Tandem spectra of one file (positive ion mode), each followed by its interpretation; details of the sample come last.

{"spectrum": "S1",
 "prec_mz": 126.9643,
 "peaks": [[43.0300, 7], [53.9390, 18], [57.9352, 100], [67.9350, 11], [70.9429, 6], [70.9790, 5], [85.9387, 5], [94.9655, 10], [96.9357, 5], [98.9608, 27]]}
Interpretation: Reads as inorganic or metal-containing ion.

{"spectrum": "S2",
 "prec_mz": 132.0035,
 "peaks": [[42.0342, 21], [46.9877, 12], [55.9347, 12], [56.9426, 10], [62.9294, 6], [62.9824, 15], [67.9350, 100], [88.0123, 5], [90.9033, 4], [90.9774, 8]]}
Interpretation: Reads as inorganic or metal-containing ion.

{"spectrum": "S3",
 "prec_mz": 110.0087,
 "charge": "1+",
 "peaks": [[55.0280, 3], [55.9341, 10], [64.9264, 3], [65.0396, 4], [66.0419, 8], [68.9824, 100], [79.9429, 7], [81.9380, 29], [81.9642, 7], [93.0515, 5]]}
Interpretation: Reads as inorganic or metal-containing ion.

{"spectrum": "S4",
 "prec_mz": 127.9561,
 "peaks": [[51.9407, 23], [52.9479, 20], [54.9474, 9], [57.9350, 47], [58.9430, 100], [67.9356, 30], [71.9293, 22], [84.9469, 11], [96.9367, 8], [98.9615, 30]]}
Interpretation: Reads as inorganic or metal-containing ion.

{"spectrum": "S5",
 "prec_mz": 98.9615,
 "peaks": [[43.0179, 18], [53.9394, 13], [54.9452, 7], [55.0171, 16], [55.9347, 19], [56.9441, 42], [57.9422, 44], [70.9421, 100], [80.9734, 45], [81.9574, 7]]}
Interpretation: Reads as inorganic or metal-containing ion.

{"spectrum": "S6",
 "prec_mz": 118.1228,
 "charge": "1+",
 "peaks": [[44.0501, 30, "C2H6N+ loss of C4H10O"], [45.0340, 16, "C2H5O+ loss of C4H11N"], [46.0654, 3], [58.0656, 67, "C3H8N+ loss of C3H8O"], [59.0734, 100], [72.0811, 28, "C4H10N+ loss of C2H6O"], [72.9371, 8], [74.0965, 11, "C4H12N+ loss of C2H4O"], [100.1116, 23, "C6H14N+ loss of H2O"], [118.1222, 12, "C6H16NO+ (precursor)"]]}
Interpretation: [M+H]+ of C6H15NO, probably N,N-Diethylethanolamine, CCN(CC)CCO.
Possible structures for C6H15NO [M+H]+ (probability): N,N-Diethylethanolamine, CCN(CC)CCO 0.80; none of these 0.20

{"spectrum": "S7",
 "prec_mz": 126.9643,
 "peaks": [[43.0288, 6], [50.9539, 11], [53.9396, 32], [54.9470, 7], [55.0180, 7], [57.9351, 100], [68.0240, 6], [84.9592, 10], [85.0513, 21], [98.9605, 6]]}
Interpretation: Reads as inorganic or metal-containing ion.

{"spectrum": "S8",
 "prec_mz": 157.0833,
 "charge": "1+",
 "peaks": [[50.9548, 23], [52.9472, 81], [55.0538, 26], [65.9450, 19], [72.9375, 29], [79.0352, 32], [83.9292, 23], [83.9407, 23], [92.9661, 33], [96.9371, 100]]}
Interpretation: Mass differences fit C6H6 to 79.0352. No formula scored well. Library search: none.

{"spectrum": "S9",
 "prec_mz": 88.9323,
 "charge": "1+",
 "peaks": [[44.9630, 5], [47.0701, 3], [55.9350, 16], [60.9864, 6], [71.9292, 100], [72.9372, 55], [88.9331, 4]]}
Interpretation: Reads as inorganic or metal-containing ion.

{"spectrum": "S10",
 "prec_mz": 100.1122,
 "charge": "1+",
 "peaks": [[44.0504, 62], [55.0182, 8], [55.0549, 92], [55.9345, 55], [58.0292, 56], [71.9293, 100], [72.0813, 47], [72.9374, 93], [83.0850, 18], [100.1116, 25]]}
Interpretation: Ion C6H14N+, likely [M+H]+ of C6H13N; structure open. Some main peaks are unassigned, so the spectrum may be mixed.

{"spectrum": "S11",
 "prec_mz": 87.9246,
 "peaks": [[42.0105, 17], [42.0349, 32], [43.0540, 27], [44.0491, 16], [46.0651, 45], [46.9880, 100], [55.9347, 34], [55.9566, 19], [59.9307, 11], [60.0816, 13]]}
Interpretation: Mass differences fit CO to 59.9307. No formula scored well. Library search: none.

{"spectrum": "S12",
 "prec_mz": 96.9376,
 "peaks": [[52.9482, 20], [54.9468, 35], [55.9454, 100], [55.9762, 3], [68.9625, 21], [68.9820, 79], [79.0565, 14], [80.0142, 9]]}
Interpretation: Reads as inorganic or metal-containing ion.

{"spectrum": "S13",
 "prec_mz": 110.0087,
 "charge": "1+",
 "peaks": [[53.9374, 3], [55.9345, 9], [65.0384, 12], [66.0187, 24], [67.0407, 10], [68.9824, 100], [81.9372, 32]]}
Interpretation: Reads as inorganic or metal-containing ion.

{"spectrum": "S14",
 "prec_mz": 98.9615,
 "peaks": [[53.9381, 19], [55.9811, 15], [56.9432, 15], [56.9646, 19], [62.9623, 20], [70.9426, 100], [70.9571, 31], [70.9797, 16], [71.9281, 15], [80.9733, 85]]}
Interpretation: Reads as inorganic or metal-containing ion.

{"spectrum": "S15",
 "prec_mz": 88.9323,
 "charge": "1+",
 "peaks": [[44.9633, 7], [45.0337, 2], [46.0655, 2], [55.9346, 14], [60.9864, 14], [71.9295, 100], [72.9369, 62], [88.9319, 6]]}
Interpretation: Reads as inorganic or metal-containing ion.

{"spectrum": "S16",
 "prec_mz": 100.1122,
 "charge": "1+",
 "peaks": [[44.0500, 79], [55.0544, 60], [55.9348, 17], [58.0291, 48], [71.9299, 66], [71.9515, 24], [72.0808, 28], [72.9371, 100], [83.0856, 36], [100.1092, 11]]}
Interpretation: Ion C6H14N+, likely [M+H]+ of C6H13N; structure open.

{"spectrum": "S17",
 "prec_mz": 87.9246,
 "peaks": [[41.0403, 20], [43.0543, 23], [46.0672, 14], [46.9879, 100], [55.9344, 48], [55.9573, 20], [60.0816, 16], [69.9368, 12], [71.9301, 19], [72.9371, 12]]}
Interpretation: Reads as inorganic or metal-containing ion.

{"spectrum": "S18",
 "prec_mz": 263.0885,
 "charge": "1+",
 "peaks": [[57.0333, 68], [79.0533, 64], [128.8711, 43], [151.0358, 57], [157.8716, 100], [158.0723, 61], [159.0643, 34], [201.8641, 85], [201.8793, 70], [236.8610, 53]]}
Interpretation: Small ions: 79.0533 C6H7+, 57.0333 C3H5O+. No formula scored well. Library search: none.

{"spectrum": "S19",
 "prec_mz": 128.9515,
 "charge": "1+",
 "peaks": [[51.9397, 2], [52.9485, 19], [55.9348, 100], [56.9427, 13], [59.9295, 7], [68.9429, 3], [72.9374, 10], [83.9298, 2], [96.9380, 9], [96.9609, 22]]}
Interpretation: Reads as inorganic or metal-containing ion.

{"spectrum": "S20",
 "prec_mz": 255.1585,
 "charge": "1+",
 "peaks": [[57.0698, 78, "C4H9+"], [109.1014, 44, "C8H13+"], [111.0815, 24], [125.0953, 20, "C8H13O+"], [135.0805, 15, "C9H11O+"], [137.0954, 41, "C9H13O+"], [139.0734, 45], [151.1483, 34, "C11H19+"], [191.1459, 13], [195.1369, 100, "C12H19O2+ loss of C2H4O2"]]}
Interpretation: Ion C14H23O4+, likely [M+H]+ of C14H22O4; structure open.

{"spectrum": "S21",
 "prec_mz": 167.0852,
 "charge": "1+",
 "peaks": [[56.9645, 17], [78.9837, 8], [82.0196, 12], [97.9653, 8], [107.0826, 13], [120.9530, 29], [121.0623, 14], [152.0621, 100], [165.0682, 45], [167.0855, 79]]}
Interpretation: Composition C13H11+; not identified further.

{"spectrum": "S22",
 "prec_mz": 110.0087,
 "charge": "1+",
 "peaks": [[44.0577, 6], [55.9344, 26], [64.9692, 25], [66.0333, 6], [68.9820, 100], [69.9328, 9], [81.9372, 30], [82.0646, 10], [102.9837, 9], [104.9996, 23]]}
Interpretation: Reads as inorganic or metal-containing ion.

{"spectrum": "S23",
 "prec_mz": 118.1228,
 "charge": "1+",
 "peaks": [[44.0500, 36, "C2H6N+ loss of C4H10O"], [45.0343, 12, "C2H5O+ loss of C4H11N"], [58.0655, 66, "C3H8N+ loss of C3H8O"], [59.0732, 100], [71.9299, 5], [72.0810, 33, "C4H10N+ loss of C2H6O"], [72.9373, 8], [74.0966, 10, "C4H12N+ loss of C2H4O"], [100.1121, 31, "C6H14N+ loss of H2O"], [118.1220, 12, "C6H16NO+ (precursor)"]]}
Interpretation: [M+H]+ of C6H15NO, probably N,N-Diethylethanolamine, CCN(CC)CCO.
Possible structures for C6H15NO [M+H]+ (probability): N,N-Diethylethanolamine, CCN(CC)CCO 0.80; none of these 0.20

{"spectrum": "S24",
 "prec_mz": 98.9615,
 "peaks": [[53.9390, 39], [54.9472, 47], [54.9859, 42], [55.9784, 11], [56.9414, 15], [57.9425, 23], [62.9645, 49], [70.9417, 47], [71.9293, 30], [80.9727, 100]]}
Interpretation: Reads as inorganic or metal-containing ion.

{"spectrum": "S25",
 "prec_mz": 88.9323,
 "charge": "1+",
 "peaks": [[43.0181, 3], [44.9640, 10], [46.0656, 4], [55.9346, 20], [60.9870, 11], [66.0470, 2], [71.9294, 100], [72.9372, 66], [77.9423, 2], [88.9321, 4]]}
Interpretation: Reads as inorganic or metal-containing ion.

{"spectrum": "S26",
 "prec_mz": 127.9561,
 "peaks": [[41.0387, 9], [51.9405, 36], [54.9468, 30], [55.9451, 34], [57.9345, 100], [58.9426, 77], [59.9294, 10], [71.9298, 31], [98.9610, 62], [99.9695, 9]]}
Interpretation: Reads as inorganic or metal-containing ion.

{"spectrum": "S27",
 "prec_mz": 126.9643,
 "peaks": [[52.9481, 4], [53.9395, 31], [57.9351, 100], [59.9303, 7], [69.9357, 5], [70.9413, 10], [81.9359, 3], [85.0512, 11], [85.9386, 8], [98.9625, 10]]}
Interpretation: Reads as inorganic or metal-containing ion.

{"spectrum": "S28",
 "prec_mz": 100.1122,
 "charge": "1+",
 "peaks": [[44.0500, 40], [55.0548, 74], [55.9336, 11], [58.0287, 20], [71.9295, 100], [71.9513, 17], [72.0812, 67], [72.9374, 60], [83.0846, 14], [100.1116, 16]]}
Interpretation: Ion C6H14N+, likely [M+H]+ of C6H13N; structure open.

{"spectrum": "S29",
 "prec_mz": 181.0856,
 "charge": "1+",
 "peaks": [[43.0189, 77], [43.0546, 75, "C3H7+"], [71.0495, 100, "C4H7O+"], [93.0329, 29, "C6H5O+ loss of C4H8O2"], [121.0278, 48, "C7H5O2+ loss of C3H8O"], [135.0441, 50, "C8H7O2+ loss of C2H6O"], [139.0386, 80, "C7H7O3+ loss of C3H6"], [152.0456, 44, "C8H8O3+•"], [163.0744, 54, "C10H11O2+ loss of H2O"], [181.0863, 77, "C10H13O3+ (precursor)"]]}
Interpretation: Ion C10H13O3+, likely [M+H]+ of C10H12O3; structure open.

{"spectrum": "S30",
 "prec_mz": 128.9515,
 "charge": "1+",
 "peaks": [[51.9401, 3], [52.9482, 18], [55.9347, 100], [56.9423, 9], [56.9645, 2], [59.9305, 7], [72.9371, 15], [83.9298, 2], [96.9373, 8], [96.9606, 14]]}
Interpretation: Reads as inorganic or metal-containing ion.

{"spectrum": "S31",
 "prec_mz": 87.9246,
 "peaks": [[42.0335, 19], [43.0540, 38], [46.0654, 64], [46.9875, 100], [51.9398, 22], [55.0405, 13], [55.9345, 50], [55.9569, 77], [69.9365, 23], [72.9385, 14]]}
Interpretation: No formula scored well. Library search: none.

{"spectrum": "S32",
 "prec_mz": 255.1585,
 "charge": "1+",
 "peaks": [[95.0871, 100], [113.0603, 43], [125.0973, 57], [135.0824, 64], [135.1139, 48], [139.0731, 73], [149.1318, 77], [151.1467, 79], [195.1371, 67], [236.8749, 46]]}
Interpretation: Tentative composition C14H23O4+. Some main peaks are unassigned, so the spectrum may be mixed.

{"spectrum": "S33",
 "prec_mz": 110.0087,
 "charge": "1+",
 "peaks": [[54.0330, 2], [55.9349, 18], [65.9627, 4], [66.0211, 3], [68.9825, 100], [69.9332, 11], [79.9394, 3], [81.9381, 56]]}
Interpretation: Reads as inorganic or metal-containing ion.

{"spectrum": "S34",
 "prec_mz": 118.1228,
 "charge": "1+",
 "peaks": [[44.0503, 50, "C2H6N+ loss of C4H10O"], [45.0339, 17, "C2H5O+ loss of C4H11N"], [58.0655, 82, "C3H8N+ loss of C3H8O"], [59.0734, 100], [71.9287, 8], [72.0811, 35, "C4H10N+ loss of C2H6O"], [72.9373, 9], [74.0972, 13, "C4H12N+ loss of C2H4O"], [100.1121, 26, "C6H14N+ loss of H2O"], [118.1224, 11, "C6H16NO+ (precursor)"]]}
Interpretation: [M+H]+ of C6H15NO, probably N,N-Diethylethanolamine, CCN(CC)CCO.
Possible structures for C6H15NO [M+H]+ (probability): N,N-Diethylethanolamine, CCN(CC)CCO 0.80; none of these 0.20

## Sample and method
Source: Homo sapiens
MS platform: 6545 Q-TOF LC/MS
Data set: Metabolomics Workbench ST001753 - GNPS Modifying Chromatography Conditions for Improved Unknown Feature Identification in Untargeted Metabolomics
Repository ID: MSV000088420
